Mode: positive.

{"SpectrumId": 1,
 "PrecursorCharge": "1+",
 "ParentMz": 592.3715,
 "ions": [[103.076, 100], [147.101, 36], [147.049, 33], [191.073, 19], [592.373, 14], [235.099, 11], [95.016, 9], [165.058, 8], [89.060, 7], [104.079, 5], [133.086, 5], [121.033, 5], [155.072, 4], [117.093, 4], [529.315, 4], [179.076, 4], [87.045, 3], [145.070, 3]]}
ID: Fragments with one fitting formula: 103.076 C5H11O2+, 89.060 C4H9O2+. No formula scored well. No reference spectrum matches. RT 181 s.

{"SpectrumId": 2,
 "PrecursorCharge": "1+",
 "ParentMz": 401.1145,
 "ions": [[303.137, 100, "C13H23N2O4S+ (loss of H3PO4)"], [156.174, 27, "C10H22N+"], [159.061, 21], [304.140, 17], [401.120, 10], [201.072, 10], [99.057, 9], [142.088, 7], [114.092, 6, "C6H12NO+"], [303.106, 5], [261.130, 4], [184.098, 4], [175.055, 4], [305.141, 4], [304.112, 3]]}
ID: Tentatively S-acetylphosphopantotheine, CC(=O)SCCNC(=O)CCNC(=O)C(O)C(C)(C)COP(=O)(O)O (C13H25N2O8PS, [M+H]+). Likely class: Carboxylic acids and derivatives. (p = 0.65). RT 80 s.
Structure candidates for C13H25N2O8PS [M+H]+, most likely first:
  S-acetylphosphopantotheine, CC(=O)SCCNC(=O)CCNC(=O)C(O)C(C)(C)COP(=O)(O)O: 0.65
  none of these: 0.35

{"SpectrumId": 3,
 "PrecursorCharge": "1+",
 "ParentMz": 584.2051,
 "ions": [[325.099, 100], [158.117, 99, "C8H16NO2+"], [147.059, 53, "C5H11N2OS+"], [341.161, 38], [219.076, 35, "C11H11N2O3+"], [114.092, 32, "C6H12NO+"], [231.043, 29], [149.076, 19], [326.102, 17], [454.140, 17, "C18H24N5O7S+"], [177.035, 15, "C8H7N3S+•"], [193.100, 13], [118.034, 11], [123.093, 11], [437.161, 9], [181.048, 9], [566.208, 8], [288.068, 6], [436.137, 6, "C20H26N3O4S2+"], [327.098, 6], [245.188, 4], [131.046, 4], [205.049, 4], [308.076, 3], [379.114, 3], [130.052, 3], [199.073, 3], [130.034, 3]]}
ID: Ion C21H38N5O10S2+, likely [M+H]+ of C21H37N5O10S2; structure open. (p = 0.84). RT 86 s.
Structure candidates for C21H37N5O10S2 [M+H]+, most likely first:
  CC(C)(CO)C(O)C(=O)NCCC(=O)NCCSSCC(NC(=O)CCC(N)C(=O)O)C(=O)NCC(=O)O (in silico): 0.20
  none of these: 0.80

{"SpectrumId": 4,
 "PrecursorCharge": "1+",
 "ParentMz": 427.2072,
 "ions": [[193.097, 100, "C10H13N2O2+"], [89.060, 71, "C4H9O2+"], [173.081, 70, "C8H13O4+"], [175.089, 53], [217.107, 41, "C10H17O5+"], [237.123, 39, "C12H17N2O3+"], [133.086, 36, "C6H13O3+"], [155.072, 28], [111.046, 21], [299.160, 19, "C14H23N2O5+"], [149.071, 17, "C8H9N2O+"], [87.044, 13, "C4H7O2+"], [194.100, 13], [409.196, 12, "C20H29N2O7+ (loss of H2O)"], [101.060, 11, "C5H9O2+"], [129.055, 11, "C6H9O3+"], [177.112, 11, "C8H17O4+"], [219.076, 9, "C11H11N2O3+"], [107.071, 8, "C4H11O3+"], [174.084, 8], [192.079, 6], [176.090, 6], [218.110, 6], [83.050, 5, "C5H7O+"], [103.076, 5, "C5H11O2+"], [238.130, 5, "C9H20NO6+"], [303.134, 5], [131.070, 5, "C6H11O3+"], [371.227, 4], [219.116, 4, "C17H15+"], [128.072, 4], [255.057, 4], [281.149, 4], [156.073, 4], [300.169, 4], [410.201, 4]]}
ID: Ion C20H31N2O8+, likely [M+H]+ of C20H30N2O8; structure open. (p = 0.84). RT 187 s.

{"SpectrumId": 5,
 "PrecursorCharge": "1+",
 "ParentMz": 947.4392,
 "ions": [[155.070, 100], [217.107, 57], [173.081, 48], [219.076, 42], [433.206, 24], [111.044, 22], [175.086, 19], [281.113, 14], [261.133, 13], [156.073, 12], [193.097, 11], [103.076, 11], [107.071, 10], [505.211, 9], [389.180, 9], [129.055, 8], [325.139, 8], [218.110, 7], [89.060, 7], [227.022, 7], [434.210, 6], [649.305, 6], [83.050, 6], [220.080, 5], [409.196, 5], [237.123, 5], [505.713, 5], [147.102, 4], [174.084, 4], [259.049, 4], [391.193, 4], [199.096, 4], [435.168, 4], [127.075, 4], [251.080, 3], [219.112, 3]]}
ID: Fragments with one fitting formula: 107.071 C4H11O3+, 103.076 C5H11O2+, 89.060 C4H9O2+, 83.050 C5H7O+. No formula scored well. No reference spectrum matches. RT 283 s.

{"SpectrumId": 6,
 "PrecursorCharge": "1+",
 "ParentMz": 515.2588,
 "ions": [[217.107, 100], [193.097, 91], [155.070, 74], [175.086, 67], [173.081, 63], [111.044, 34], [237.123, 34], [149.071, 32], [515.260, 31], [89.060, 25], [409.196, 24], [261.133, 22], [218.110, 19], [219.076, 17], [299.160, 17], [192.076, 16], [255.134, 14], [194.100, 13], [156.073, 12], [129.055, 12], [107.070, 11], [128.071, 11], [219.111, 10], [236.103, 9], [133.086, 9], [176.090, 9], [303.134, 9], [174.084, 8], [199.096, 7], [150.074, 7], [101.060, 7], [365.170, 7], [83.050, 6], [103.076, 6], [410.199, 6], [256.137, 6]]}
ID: Fragments with one fitting formula: 107.070 C4H11O3+, 103.076 C5H11O2+, 101.060 C5H9O2+, 89.060 C4H9O2+, 83.050 C5H7O+. Possible markers: 89.060 (polyethylene glycol unit). No formula scored well. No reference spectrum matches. RT 198 s.

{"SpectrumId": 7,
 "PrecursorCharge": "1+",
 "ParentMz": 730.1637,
 "ions": [[303.137, 100], [136.062, 34, "C5H6N5+ protonated adenine"], [159.061, 26], [304.140, 21], [348.069, 17], [201.069, 15], [99.057, 7], [142.088, 7], [303.106, 6], [178.074, 3]]}
ID: [M+H]+ of C23H37N7O14P2S, probably 3'-dephospho-acetyl-coenzyme A, CC(=O)SCCNC(=O)CCNC(=O)C(O)C(C)(C)COP(=O)(O)OP(=O)(O)OCC1OC(n2cnc3c(N)ncnc32)C(O)C1O. Likely class: Fatty Acyls. (p = 0.71). RT 83 s.
Structure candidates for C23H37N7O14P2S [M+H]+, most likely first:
  3'-dephospho-acetyl-coenzyme A, CC(=O)SCCNC(=O)CCNC(=O)C(O)C(C)(C)COP(=O)(O)OP(=O)(O)OCC1OC(n2cnc3c(N)ncnc32)C(O)C1O: 0.71
  none of these: 0.29

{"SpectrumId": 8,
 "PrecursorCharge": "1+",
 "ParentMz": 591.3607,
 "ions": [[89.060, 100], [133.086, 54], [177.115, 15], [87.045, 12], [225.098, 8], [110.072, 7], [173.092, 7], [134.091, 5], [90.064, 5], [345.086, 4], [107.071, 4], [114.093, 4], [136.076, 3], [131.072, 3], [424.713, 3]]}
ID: Fragments with one fitting formula: 173.092 C7H13N2O3+, 89.060 C4H9O2+. Possible markers: 89.060 (polyethylene glycol unit). No formula scored well. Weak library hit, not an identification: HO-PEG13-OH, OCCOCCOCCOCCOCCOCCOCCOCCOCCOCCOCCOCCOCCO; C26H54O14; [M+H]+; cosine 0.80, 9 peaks. RT 161 s.

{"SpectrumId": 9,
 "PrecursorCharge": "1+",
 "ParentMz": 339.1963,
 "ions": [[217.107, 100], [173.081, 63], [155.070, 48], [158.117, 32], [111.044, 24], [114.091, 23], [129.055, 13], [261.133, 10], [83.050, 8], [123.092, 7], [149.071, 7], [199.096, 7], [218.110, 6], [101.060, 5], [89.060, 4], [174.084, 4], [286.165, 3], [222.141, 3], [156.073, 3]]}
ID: Fragments with one fitting formula: 123.092 C7H11N2+, 101.060 C5H9O2+, 83.050 C5H7O+. No formula scored well. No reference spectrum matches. RT 145 s.

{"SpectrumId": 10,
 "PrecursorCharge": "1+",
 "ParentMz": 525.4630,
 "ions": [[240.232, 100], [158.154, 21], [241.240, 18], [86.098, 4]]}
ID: Candidate ion formulas, none certain: C31H61N2O4+ (score 0.79, explains 59%). If right, neutral C31H60N2O4, [M+H]+. Under C31H61N2O4+: fragment formulas: 240.232 C15H30NO+, 158.154 C9H20NO+. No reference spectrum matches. RT 140 s.

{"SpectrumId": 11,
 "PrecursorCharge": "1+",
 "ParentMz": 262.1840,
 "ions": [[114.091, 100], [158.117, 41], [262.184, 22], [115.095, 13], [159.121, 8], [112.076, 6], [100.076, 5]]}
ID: Tentative composition C12H25N2O4+. What was isolated is the M+1 isotope of that ion. (p = 0.84). RT 20 s.

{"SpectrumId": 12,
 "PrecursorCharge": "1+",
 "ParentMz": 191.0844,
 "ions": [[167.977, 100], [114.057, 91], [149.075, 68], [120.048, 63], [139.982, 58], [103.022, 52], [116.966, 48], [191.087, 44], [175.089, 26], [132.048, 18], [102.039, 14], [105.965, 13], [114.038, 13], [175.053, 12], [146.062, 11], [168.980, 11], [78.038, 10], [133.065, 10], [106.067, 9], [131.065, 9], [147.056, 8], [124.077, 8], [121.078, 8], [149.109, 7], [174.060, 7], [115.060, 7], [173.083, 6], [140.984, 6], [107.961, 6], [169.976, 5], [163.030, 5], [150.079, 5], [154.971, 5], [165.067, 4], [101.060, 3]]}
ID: Tentative composition C7H15N2O2S+. The call may need more than this one scan. RT 127 s.

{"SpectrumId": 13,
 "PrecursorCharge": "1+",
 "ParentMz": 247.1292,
 "ions": [[114.092, 100, "C6H12NO+"], [115.095, 75], [159.121, 21], [118.086, 18, "C5H12NO2+"], [158.117, 12, "C8H16NO2+ (loss of C2H3NO3)"], [84.045, 9, "C4H6NO+"], [184.097, 7, "C9H14NO3+ (loss of CH5NO2)"], [130.050, 5, "C5H8NO3+"], [116.097, 5], [230.103, 4, "C10H16NO5+ (loss of NH3)"], [247.128, 4, "C10H19N2O5+ (precursor)"], [86.097, 3]]}
ID: Ion C10H19N2O5+, likely [M+H]+ of C10H18N2O5; structure open. (p = 0.88). RT 30 s.

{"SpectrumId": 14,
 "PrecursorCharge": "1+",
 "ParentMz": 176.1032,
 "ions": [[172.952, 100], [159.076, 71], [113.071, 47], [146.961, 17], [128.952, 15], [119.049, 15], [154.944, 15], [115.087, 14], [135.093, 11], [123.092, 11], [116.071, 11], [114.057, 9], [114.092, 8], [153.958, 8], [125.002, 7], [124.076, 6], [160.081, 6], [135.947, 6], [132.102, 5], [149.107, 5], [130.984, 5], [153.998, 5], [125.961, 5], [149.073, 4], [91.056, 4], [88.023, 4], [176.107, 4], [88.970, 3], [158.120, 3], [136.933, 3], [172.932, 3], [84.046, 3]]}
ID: The ion is C6H14N3O3+. RT 61 s.

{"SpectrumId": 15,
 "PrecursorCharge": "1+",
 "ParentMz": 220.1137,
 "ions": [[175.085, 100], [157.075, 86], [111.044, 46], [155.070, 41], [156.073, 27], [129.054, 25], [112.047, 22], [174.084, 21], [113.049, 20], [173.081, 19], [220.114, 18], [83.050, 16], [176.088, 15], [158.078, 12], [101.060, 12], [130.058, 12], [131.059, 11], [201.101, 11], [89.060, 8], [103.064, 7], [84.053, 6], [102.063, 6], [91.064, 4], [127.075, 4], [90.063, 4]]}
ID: Fragments with one fitting formula: 89.060 C4H9O2+, 83.050 C5H7O+. No formula scored well. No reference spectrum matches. RT 146 s.

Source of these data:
Source: Homo sapiens
Acquired on: Q Exactive
Preparation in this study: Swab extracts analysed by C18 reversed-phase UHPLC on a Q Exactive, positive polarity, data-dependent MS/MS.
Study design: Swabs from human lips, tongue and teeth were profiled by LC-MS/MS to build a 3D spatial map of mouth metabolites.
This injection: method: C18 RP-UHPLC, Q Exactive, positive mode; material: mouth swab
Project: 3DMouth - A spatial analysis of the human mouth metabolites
Keywords: Human, Swab, Mouth, Teeth
